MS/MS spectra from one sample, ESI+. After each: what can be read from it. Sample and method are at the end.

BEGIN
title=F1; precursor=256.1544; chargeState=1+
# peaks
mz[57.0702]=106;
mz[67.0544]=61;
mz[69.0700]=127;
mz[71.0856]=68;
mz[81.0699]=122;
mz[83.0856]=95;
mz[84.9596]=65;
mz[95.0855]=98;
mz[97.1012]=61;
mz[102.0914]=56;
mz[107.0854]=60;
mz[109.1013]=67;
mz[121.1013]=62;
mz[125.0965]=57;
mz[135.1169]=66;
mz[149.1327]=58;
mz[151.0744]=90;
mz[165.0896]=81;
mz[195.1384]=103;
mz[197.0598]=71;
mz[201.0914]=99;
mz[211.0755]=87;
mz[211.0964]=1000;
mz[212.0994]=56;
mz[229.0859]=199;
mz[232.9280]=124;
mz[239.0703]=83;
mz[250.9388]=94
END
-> Ion C13H22NO4+, likely [M+NH4]+ of C13H18O4; structure open. Confidence 0.87. Eluted at 3.0 min.
Annotated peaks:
  57.0702 C4H9+
  67.0544 C5H7+
  69.0700 C5H9+
  71.0856 C5H11+
  81.0699 C6H9+
  83.0856 C6H11+
  95.0855 C7H11+
  97.1012 C7H13+
  107.0854 C8H11+
  109.1013 C8H13+
  121.1013 C9H13+
  125.0965 C8H13O+
  135.1169 C10H15+
  149.1327 C11H17+
  195.1384 C12H19O2+ (loss of CH3NO2)
  211.0964 C11H15O4+ (loss of C2H7N)

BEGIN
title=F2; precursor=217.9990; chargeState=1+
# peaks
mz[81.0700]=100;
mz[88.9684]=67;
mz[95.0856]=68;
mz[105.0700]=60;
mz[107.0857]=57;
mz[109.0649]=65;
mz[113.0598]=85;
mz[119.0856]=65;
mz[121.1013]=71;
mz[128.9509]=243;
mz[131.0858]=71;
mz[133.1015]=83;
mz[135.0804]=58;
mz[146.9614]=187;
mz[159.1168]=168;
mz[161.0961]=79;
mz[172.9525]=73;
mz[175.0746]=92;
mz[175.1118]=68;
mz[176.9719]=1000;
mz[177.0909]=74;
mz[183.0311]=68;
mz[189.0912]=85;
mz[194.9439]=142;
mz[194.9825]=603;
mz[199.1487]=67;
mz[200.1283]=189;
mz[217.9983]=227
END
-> Likely iron adduct ion: FeC5H10N2O4+. This scan alone may not settle the call. Confidence 0.74. Eluted at 4.0 min.

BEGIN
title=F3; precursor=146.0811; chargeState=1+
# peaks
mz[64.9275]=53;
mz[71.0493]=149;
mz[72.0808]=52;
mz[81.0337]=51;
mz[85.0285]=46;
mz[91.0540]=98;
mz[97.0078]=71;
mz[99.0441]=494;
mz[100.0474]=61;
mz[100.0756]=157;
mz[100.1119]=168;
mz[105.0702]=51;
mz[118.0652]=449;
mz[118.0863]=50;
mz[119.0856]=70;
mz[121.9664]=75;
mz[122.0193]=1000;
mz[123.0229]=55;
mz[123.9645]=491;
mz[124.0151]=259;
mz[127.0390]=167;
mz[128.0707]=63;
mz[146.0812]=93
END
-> Ion C6H12NO3+, likely [M+H]+ of C6H11NO3; structure open. Much of the strong signal is not assigned to this ion. Eluted at 3.8 min.

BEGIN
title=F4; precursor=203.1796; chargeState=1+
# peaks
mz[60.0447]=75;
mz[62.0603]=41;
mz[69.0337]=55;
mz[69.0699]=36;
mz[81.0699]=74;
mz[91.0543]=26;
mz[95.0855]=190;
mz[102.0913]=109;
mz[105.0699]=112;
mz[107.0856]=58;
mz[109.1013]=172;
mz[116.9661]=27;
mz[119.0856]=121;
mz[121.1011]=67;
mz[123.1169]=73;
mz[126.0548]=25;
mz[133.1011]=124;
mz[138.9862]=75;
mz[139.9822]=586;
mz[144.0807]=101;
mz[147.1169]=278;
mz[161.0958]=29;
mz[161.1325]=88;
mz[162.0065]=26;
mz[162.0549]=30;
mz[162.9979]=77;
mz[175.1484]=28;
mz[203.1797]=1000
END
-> Ion formula C15H23+; adduct and structure open. Confidence 1.00. Eluted at 4.6 min.
Annotated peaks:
  69.0699 C5H9+
  81.0699 C6H9+
  91.0543 C7H7+
  95.0855 C7H11+
  105.0699 C8H9+ (loss of C7H14)
  107.0856 C8H11+ (loss of C7H12)
  109.1013 C8H13+ (loss of C7H10)
  119.0856 C9H11+ (loss of C6H12)
  121.1011 C9H13+ (loss of C6H10)
  123.1169 C9H15+ (loss of C6H8)
  133.1011 C10H13+ (loss of C5H10)
  147.1169 C11H15+ (loss of C4H8)
  161.1325 C12H17+ (loss of C3H6)
  175.1484 C13H19+ (loss of C2H4)
  203.1797 precursor

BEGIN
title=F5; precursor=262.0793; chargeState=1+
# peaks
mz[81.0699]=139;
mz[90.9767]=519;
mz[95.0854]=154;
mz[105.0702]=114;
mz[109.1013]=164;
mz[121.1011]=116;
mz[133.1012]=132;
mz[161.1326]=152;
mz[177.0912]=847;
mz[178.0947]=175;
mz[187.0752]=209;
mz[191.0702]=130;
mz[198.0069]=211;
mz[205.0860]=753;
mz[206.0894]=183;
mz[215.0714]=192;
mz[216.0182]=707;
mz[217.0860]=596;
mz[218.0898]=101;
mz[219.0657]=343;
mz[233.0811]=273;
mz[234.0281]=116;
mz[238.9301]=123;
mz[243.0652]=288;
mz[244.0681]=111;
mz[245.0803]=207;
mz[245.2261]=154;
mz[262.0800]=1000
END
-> Ion formula C14H13O5+; adduct and structure open. The selected precursor is its M+1 isotope peak. Confidence 0.91. Eluted at 2.6 min.

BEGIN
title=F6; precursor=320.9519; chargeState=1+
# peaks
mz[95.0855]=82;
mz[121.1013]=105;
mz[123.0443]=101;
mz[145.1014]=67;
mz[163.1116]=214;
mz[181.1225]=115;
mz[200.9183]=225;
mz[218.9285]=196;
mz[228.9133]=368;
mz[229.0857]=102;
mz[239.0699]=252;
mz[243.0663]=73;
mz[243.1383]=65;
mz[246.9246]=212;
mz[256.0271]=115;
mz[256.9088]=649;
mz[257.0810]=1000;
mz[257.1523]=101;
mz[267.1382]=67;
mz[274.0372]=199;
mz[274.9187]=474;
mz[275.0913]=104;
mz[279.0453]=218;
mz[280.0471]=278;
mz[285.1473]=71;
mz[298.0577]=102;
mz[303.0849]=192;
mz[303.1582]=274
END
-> Reads as inorganic or metal-containing ion. This scan alone may not settle the call. Confidence 0.62. Eluted at 2.8 min.

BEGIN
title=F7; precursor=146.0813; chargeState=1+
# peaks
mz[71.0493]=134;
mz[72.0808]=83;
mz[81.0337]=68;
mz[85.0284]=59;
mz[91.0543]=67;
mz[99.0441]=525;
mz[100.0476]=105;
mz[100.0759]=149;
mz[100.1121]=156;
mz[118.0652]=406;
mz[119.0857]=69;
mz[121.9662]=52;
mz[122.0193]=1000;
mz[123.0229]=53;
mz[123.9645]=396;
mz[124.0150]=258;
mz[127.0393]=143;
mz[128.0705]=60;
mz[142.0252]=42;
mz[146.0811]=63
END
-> Ion C6H12NO3+, likely [M+H]+ of C6H11NO3; structure open. Much of the strong signal is not assigned to this ion. Eluted at 3.3 min.

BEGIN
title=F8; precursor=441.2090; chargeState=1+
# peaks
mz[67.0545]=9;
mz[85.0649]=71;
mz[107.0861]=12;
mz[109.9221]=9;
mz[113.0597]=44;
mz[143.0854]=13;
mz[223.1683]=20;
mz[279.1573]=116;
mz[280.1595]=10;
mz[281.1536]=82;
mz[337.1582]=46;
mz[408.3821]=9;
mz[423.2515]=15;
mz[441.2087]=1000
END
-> Ion C20H34NaO9+, likely [M+Na]+ of C20H34O9; structure open. This scan alone may not settle the call. Confidence 0.89. Eluted at 3.9 min.
Annotated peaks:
  67.0545 C5H7+
  85.0649 C5H9O+
  107.0861 C8H11+
  113.0597 C6H9O2+
  143.0854 C11H11+
  279.1573 C14H24NaO4+
  281.1536 C19H21O2+
  441.2087 precursor

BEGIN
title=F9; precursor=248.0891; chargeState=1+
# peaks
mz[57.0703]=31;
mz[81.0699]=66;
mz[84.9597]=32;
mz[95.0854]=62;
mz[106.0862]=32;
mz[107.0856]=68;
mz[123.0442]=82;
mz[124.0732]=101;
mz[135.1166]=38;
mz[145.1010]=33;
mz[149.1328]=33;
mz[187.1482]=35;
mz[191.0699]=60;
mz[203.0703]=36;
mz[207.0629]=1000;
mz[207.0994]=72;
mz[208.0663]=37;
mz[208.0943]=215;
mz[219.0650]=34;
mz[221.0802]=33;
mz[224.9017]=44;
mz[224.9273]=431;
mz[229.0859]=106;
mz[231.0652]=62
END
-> Ion formula probably C11H15NNaO4+. Confidence 0.52. Eluted at 1.8 min.
Annotated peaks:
  81.0699 C6H9+
  95.0854 C7H11+
  107.0856 C8H11+
  123.0442 C7H7O2+
  124.0732 C5H11NNaO+
  191.0699 C11H11O3+ (loss of H4NNaO)
  207.0629 C9H12NaO4+ (loss of C2H3N)

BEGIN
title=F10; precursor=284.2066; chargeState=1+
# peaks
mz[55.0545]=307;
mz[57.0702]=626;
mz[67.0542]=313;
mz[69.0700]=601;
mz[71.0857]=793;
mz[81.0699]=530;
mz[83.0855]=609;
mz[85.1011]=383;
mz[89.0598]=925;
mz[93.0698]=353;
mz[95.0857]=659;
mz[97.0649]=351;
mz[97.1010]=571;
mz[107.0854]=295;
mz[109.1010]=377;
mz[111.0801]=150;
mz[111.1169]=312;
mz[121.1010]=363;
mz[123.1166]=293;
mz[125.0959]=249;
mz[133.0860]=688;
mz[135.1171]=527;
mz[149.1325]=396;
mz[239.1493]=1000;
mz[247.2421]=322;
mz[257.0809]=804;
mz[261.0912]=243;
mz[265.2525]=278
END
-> Ion C12H30NO6+, likely [M+NH4]+ of C12H26O6; structure open. Confidence 0.84. Eluted at 2.3 min.
Candidates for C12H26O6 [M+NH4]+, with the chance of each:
  3,6,9,12,15-Pentaoxaheptadecan-1-ol, CCOCCOCCOCCOCCOCCO, p=0.10
  something else, p=0.90
Annotated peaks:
  55.0545 C4H7+
  57.0702 C4H9+
  67.0542 C5H7+
  69.0700 C5H9+
  71.0857 C5H11+
  81.0699 C6H9+
  83.0855 C6H11+
  85.1011 C6H13+
  89.0598 C4H9O2+
  93.0698 C7H9+
  95.0857 C7H11+
  97.0649 C6H9O+
  97.1010 C7H13+
  107.0854 C8H11+
  109.1010 C8H13+
  111.0801 C7H11O+
  111.1169 C8H15+
  121.1010 C9H13+
  123.1166 C9H15+
  125.0959 C8H13O+
  133.0860 C6H13O3+
  135.1171 C10H15+
  149.1325 C11H17+
  239.1493 C10H23O6+ (loss of C2H7N)

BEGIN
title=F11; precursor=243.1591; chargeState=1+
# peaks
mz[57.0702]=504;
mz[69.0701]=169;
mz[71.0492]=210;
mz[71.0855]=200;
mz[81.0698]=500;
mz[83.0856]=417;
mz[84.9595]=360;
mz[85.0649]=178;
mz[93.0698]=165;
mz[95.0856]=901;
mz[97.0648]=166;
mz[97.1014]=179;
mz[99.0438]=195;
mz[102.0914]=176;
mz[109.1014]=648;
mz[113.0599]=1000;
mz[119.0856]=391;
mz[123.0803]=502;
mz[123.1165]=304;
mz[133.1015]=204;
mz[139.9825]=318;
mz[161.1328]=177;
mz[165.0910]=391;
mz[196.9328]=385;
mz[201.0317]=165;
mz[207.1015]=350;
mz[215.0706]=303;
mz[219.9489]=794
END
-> Ion C13H23O4+, likely [M+H]+ of C13H22O4; structure open. Confidence 0.82. Eluted at 0.7 min.
Annotated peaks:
  57.0702 C4H9+
  69.0701 C5H9+
  71.0492 C4H7O+
  71.0855 C5H11+
  81.0698 C6H9+
  83.0856 C6H11+
  85.0649 C5H9O+
  93.0698 C7H9+
  95.0856 C7H11+
  97.0648 C6H9O+
  97.1014 C7H13+
  99.0438 C5H7O2+
  109.1014 C8H13+
  113.0599 C6H9O2+
  119.0856 C9H11+
  123.0803 C8H11O+
  123.1165 C9H15+
  133.1015 C10H13+
  161.1328 C12H17+ (loss of CH6O4)
  165.0910 C10H13O2+ (loss of C3H10O2)

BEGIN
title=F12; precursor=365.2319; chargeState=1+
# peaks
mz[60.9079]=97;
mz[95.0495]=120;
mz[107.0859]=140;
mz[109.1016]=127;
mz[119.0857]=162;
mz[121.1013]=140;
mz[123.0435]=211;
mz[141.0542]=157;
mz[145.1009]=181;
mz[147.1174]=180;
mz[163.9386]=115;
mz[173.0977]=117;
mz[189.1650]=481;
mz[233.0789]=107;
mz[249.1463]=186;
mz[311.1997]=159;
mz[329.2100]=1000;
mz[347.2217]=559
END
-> Ion C21H33O5+, likely [M+H]+ of C21H32O5; structure open. Confidence 0.89. Eluted at 2.5 min.
Annotated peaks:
  95.0495 C6H7O+
  107.0859 C8H11+
  109.1016 C8H13+
  119.0857 C9H11+
  121.1013 C9H13+
  123.0435 C7H7O2+
  141.0542 C7H9O3+
  145.1009 C11H13+
  147.1174 C11H15+
  311.1997 C21H27O2+ (loss of 3 H2O)
  347.2217 C21H31O4+ (loss of H2O)

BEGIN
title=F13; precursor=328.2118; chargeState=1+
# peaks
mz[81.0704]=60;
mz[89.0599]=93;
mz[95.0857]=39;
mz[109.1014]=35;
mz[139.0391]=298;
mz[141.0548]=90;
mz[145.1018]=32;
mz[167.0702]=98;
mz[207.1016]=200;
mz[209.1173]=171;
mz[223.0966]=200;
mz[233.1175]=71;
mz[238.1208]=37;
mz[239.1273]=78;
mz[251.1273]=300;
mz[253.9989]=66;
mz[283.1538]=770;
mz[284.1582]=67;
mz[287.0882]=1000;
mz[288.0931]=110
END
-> Ion C17H30NO5+, likely [M+NH4]+ of C17H26O5; structure open. Confidence 0.85. Eluted at 4.2 min.
Annotated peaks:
  81.0704 C6H9+
  139.0391 C7H7O3+
  141.0548 C7H9O3+
  167.0702 C9H11O3+
  209.1173 C12H17O3+
  233.1175 C14H17O3+ (loss of C3H13NO2)
  239.1273 C13H19O4+ (loss of C4H11NO)
  251.1273 C14H19O4+ (loss of C3H11NO)
  283.1538 C15H23O5+ (loss of C2H7N)

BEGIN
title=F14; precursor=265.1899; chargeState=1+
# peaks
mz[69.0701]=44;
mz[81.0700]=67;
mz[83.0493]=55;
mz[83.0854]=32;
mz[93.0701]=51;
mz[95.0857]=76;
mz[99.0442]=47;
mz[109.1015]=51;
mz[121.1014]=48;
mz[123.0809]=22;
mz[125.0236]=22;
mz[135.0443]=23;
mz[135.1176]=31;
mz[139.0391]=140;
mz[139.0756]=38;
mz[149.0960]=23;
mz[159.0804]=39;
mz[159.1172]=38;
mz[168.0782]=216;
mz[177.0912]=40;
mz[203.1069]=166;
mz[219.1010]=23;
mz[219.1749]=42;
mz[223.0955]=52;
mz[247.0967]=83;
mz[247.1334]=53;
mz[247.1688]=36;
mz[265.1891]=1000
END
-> Low-mass fragments fit 159.1172 C12H15+, 149.0960 C10H13O+, 139.0756 C8H11O2+, 123.0809 C8H11O+, 121.1014 C9H13+, 109.1015 C8H13+, 99.0442 C5H7O2+, 95.0857 C7H11+, 93.0701 C7H9+, 83.0854 C6H11+, 83.0493 C5H7O+, 81.0700 C6H9+, 69.0701 C5H9+. Eluted at 4.0 min.

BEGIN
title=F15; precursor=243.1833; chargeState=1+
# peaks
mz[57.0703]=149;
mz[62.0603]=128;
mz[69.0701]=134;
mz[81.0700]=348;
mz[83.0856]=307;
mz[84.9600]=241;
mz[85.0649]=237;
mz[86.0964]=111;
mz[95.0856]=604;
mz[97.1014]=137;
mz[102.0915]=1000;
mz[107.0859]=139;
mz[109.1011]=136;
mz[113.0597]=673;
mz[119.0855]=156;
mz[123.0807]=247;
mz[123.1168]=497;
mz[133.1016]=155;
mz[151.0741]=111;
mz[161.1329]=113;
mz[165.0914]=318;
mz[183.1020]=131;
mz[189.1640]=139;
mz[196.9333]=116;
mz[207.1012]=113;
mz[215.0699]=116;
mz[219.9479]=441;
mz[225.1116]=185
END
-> Low-mass fragments fit 161.1329 C12H17+, 133.1016 C10H13+, 123.1168 C9H15+, 119.0855 C9H11+, 109.1011 C8H13+, 107.0859 C8H11+, 102.0915 C5H12NO+, 97.1014 C7H13+, 95.0856 C7H11+, 86.0964 C5H12N+, 83.0856 C6H11+, 81.0700 C6H9+, 69.0701 C5H9+, 62.0603 C2H8NO+, 57.0703 C4H9+. Eluted at 2.3 min.

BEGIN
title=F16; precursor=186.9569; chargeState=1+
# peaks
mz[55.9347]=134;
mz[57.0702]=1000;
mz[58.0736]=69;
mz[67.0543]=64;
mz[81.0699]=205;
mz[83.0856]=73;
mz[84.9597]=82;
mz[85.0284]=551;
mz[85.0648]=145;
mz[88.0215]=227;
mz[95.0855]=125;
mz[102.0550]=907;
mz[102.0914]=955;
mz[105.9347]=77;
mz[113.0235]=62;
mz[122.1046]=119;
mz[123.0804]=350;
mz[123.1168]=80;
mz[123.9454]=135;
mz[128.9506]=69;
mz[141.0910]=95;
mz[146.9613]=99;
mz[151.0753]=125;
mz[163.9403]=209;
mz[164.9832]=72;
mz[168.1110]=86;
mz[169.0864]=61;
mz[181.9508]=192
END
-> No annotation. Eluted at 1.6 min.

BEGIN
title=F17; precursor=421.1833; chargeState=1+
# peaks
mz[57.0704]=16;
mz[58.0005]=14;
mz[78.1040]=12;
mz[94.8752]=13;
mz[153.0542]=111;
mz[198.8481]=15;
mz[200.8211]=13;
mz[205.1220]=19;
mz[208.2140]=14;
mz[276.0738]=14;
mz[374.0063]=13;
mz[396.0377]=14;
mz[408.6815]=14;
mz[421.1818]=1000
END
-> Ion formula probably C20H30NaO8+. Confidence 0.79. Eluted at 4.1 min.
Candidates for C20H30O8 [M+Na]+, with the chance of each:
  CCC(C)C(=O)OC1CC(C(=O)OC)=CC(OC(C)=O)C1OC(=O)C(C)CC, p=0.16
  CC(C)(C)C(=O)OCOC(=O)C1CCC2C(C(=O)OCOC(=O)C(C)(C)C)C12, p=0.04
  something else, p=0.80
Annotated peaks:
  57.0704 C4H9+
  153.0542 C8H9O3+
  205.1220 C13H17O2+
  421.1818 precursor

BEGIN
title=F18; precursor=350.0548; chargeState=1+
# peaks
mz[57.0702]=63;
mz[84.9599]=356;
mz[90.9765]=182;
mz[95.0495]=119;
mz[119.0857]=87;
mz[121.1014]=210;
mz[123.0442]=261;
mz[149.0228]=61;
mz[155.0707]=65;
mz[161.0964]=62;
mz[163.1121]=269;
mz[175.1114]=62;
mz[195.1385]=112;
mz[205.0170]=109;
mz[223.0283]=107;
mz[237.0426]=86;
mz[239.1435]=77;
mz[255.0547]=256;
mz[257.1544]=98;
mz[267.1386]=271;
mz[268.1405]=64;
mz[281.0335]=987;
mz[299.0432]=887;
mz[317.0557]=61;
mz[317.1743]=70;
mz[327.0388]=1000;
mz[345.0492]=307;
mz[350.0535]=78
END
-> Low-mass fragments fit 155.0707 C8H11O3+, 123.0442 C7H7O2+, 121.1014 C9H13+, 119.0857 C9H11+, 95.0495 C6H7O+, 57.0702 C4H9+. Eluted at 3.0 min.

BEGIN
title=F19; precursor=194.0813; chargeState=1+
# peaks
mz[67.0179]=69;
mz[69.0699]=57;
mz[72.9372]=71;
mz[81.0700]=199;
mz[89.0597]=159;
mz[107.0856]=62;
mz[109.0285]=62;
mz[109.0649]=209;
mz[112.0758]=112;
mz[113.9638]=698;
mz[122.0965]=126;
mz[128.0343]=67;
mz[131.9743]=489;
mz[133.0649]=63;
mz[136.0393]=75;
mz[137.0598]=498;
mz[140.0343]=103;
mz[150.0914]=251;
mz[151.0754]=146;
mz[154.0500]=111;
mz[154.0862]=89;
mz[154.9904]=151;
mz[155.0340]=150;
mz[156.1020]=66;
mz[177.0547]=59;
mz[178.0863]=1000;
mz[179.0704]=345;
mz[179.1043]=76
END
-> Ion formula C10H12NO3+; adduct and structure open. This scan alone may not settle the call. Eluted at 3.8 min.

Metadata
Sample origin: Alternaria
MS platform: Q Exactive
Preparation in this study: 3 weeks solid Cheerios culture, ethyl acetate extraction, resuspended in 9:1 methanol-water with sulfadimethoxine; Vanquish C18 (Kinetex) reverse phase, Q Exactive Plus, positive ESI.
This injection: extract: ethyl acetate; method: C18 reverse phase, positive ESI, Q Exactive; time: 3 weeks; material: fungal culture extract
Dataset: Chemical and Genetic Fungal Diversity
Repository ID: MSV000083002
